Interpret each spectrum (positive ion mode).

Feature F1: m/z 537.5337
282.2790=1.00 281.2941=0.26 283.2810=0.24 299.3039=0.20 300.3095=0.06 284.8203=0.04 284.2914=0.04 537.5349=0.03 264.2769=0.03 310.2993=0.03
Composition C34H69N2O2+; not identified further. This scan alone may not settle the call. Retention time: 13.9 min.
Chance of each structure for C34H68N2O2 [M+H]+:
  N-(1-amino-3-hydroxyoctadec-4-en-2-yl)hexadecanamide, CCCCCCCCCCCCCC=CC(O)C(CN)NC(=O)CCCCCCCCCCCCCCC, p=0.06
  N-[2-(hexadecanoylamino)ethyl]hexadecanamide, CCCCCCCCCCCCCCCC(=O)NCCNC(=O)CCCCCCCCCCCCCCC, p=0.05
  not listed, p=0.89
Peak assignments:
  m/z 537.5349 precursor
  m/z 299.3039 C18H39N2O+
  m/z 282.2790 C18H36NO+
  m/z 281.2941 C18H37N2+

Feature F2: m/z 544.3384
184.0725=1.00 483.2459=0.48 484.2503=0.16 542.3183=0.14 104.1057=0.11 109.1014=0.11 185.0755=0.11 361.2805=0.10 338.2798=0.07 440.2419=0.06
Ion C28H51NO7P+, likely [M+H]+ of C28H50NO7P; structure open. Likely class: Glycerophospholipids. Retention time: 8.4 min.
Peak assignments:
  m/z 338.2798 C17H41NO3P+
  m/z 184.0725 C5H15NO4P+
  m/z 109.1014 C8H13+
  m/z 104.1057 C5H14NO+

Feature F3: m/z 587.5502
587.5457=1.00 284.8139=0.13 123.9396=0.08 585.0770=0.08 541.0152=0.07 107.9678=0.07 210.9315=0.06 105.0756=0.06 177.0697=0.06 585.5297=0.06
Tentative composition C36H72N2NaO2+. This ion alone may not settle the call. Retention time: 14.4 min.

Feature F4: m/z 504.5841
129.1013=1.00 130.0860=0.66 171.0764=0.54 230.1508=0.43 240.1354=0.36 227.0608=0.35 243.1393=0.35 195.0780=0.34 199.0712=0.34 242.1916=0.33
No confident formula. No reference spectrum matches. Retention time: 3.6 min.

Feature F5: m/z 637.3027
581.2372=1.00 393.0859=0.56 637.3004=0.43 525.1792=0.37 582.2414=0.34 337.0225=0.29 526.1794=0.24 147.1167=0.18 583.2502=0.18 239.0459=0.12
Tentative composition C33H51O8P2+. Retention time: 11.7 min.
Chance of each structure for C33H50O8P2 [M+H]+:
  CC(C)(C)c1ccc(OP2(=O)OCC3(CO2)COP(=O)(Oc2ccc(C(C)(C)C)cc2C(C)(C)C)OC3)c(C(C)(C)C)c1, p=0.47
  not listed, p=0.53
Peak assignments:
  m/z 637.3004 precursor
  m/z 581.2372 C29H43O8P2+
  m/z 525.1792 C25H35O8P2+
  m/z 393.0859 C15H23O8P2+
  m/z 239.0459 C11H12O4P+
  m/z 147.1167 C11H15+

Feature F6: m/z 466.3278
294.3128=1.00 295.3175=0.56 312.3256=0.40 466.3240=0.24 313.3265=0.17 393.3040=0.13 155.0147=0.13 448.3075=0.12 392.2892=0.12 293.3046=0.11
Tentatively the lipid LPE O-18:1 (C23H48NO6P, [M+H]+). Retention time: 9.6 min.
Peak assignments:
  m/z 466.3240 precursor
  m/z 392.2892 C20H43NO4P+
  m/z 312.3256 C20H42NO+
  m/z 294.3128 C20H40N+

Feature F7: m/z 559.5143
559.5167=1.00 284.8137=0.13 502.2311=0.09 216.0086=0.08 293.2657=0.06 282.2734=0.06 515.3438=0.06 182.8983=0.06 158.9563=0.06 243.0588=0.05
Composition C34H68N2NaO2+; not identified further. This ion alone may not settle the call. Retention time: 14.0 min.

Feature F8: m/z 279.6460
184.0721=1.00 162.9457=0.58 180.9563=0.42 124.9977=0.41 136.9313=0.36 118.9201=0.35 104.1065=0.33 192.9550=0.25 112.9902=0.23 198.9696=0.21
No confident formula. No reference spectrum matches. Retention time: 8.4 min.

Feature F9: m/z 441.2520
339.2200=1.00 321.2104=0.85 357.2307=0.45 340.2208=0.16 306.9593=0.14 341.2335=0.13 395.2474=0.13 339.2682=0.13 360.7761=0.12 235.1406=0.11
Mass differences fit CH2O2 to 395.2474. Ranked ion formulas (unconfirmed): C21H37N4O4S+, score 0.18. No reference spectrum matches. Retention time: 10.8 min.

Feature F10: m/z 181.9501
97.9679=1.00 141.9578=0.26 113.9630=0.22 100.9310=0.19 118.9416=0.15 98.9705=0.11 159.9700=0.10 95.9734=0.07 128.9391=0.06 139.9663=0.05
Reads as inorganic or metal-containing ion. Retention time: 16.8 min.

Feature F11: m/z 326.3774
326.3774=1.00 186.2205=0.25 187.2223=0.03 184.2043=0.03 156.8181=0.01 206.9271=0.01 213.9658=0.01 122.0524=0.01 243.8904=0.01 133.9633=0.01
Tentatively Didecyl-dimethylammonium, CCCCCCCCCC[N+](C)(C)CCCCCCCCCC or a related isomer (C22H48N, [M]+). Likely class: Organonitrogen compounds. Retention time: 10.1 min.
Chance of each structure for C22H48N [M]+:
  Didecyl-dimethylammonium, CCCCCCCCCC[N+](C)(C)CCCCCCCCCC, p=0.58
  not listed, p=0.42
Peak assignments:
  m/z 326.3774 precursor
  m/z 186.2205 C12H28N+
  m/z 184.2043 C12H26N+

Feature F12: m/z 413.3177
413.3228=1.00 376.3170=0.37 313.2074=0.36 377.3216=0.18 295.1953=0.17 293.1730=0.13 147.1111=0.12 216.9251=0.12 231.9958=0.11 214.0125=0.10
Small ions: 147.1111 C6H15N2O2+. No confident formula. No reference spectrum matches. Retention time: 10.6 min.

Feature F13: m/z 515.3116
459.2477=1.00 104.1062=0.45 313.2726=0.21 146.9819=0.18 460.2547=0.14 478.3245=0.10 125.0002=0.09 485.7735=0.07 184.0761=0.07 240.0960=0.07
Mass differences fit C4H8 to 459.2477. Small ions: 104.1062 C5H14NO+. Commonly read as 104.1062 (choline), though other structures fit. No confident formula. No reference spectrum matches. Retention time: 8.7 min.

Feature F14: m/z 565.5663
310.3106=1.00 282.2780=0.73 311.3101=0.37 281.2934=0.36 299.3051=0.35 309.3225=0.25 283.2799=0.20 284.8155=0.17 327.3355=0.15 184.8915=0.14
Tentative composition C36H73N2O2+. Retention time: 14.4 min.
Chance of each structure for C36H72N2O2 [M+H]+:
  N-[2-(hexadecanoylamino)ethyl]octadecanamide, CCCCCCCCCCCCCCCCCC(=O)NCCNC(=O)CCCCCCCCCCCCCCC, p=0.40
  N-[4-(hexadecanoylamino)butyl]hexadecanamide, CCCCCCCCCCCCCCCC(=O)NCCCCNC(=O)CCCCCCCCCCCCCCC, p=0.05
  not listed, p=0.55
Peak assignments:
  m/z 327.3355 C20H43N2O+
  m/z 310.3106 C20H40NO+
  m/z 299.3051 C18H39N2O+
  m/z 282.2780 C18H36NO+
  m/z 281.2934 C18H37N2+

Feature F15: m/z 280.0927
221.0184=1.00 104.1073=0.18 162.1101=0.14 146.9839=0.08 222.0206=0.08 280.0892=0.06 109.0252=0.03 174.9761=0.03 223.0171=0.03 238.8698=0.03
Tentatively Glycero-3-phosphocholine, C[N+](C)(C)CCOP(=O)([O-])OCC(O)CO (C8H20NO6P, [M+Na]+). Likely class: Glycerophospholipids. Retention time: 0.3 min.
Chance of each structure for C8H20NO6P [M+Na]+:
  Glycero-3-phosphocholine, C[N+](C)(C)CCOP(=O)([O-])OCC(O)CO, p=0.58
  beta-glycerylphosphocholine, C[N+](C)(C)CCOP(=O)([O-])OC(CO)CO, p=0.11
  not listed, p=0.31
Peak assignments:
  m/z 280.0892 precursor
  m/z 221.0184 C5H11NaO6P+
  m/z 146.9839 C4H4O4P+
  m/z 104.1073 C5H14NO+

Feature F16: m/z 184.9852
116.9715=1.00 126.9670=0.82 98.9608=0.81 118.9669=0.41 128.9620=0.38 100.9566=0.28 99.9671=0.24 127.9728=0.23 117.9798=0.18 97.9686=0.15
Reads as inorganic or metal-containing ion. Retention time: 16.3 min.

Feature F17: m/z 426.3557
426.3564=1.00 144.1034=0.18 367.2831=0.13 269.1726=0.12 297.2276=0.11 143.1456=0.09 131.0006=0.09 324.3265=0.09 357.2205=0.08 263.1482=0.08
Composition C25H48NO4+; not identified further. This scan alone may not settle the call. Retention time: 9.4 min.

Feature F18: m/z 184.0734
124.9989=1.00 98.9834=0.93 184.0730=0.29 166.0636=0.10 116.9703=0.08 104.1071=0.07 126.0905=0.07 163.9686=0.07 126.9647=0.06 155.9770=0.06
Composition C5H15NO4P+; not identified further. This scan alone may not settle the call. Retention time: 0.3 min.
Peak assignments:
  m/z 184.0730 precursor
  m/z 166.0636 C5H13NO3P+
  m/z 124.9989 C2H6O4P+
  m/z 104.1071 C5H14NO+
  m/z 98.9834 H4O4P+

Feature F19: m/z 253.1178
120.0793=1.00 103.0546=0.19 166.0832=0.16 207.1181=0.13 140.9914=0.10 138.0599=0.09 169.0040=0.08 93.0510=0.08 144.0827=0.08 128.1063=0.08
Tentatively Ser-phe, NC(CO)C(=O)NC(Cc1ccccc1)C(=O)O or a related isomer (C12H16N2O4, [M+H]+). Likely class: Carboxylic acids and derivatives. Retention time: 0.8 min.
Chance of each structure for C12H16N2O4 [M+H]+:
  Ser-phe, NC(CO)C(=O)NC(Cc1ccccc1)C(=O)O, p=0.15
  H-Phe-Ser-OH, NC(Cc1ccccc1)C(=O)NC(CO)C(=O)O, p=0.11
  not listed, p=0.74
Peak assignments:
  m/z 140.9914 C4HN2O4+
  m/z 128.1063 C7H14NO+
  m/z 120.0793 C8H10N+
  m/z 103.0546 C8H7+

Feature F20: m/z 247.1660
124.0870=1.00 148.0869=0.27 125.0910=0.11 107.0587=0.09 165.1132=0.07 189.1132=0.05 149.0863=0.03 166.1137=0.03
Tentative composition C12H19N6+. Retention time: 16.3 min.
Peak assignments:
  m/z 189.1132 C10H13N4+
  m/z 165.1132 C8H13N4+
  m/z 148.0869 C8H10N3+
  m/z 124.0870 C6H10N3+

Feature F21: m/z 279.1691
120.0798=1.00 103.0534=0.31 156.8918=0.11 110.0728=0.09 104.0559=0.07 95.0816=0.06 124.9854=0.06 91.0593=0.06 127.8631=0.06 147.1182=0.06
Tentatively Phenylalanylisoleucine, CCC(C)C(NC(=O)C(N)Cc1ccccc1)C(=O)O or a related isomer (C15H22N2O3, [M+H]+). Likely class: Carboxylic acids and derivatives. Retention time: 3.4 min.
Peak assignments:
  m/z 120.0798 C8H10N+
  m/z 103.0534 C8H7+

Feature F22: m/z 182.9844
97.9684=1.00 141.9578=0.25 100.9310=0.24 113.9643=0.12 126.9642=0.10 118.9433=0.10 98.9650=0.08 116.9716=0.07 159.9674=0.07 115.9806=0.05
Reads as inorganic or metal-containing ion. Retention time: 16.9 min.

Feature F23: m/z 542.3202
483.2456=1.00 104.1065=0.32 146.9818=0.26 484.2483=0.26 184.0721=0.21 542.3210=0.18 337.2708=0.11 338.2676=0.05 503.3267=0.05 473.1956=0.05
Ion C26H50NNaO7P+, likely [M+Na]+ of C26H50NO7P; structure open. Likely class: Glycerophospholipids. Retention time: 8.4 min.
Peak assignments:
  m/z 542.3210 precursor
  m/z 483.2456 C23H41NaO7P+
  m/z 146.9818 C2H5NaO4P+
  m/z 104.1065 C5H14NO+

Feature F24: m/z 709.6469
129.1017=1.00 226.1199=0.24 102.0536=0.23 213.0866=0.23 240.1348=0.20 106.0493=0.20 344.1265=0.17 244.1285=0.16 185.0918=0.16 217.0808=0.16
Small ions: 106.0493 C3H8NO3+, 102.0536 C4H8NO2+. Ranked ion formulas (unconfirmed): C43H85N2O5+, score 0.16. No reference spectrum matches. Retention time: 3.8 min.

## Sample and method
Source: Homo sapiens
MS platform: maXis
Method: aqueous extract, maXis
Material: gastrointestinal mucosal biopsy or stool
Title: Human dataset
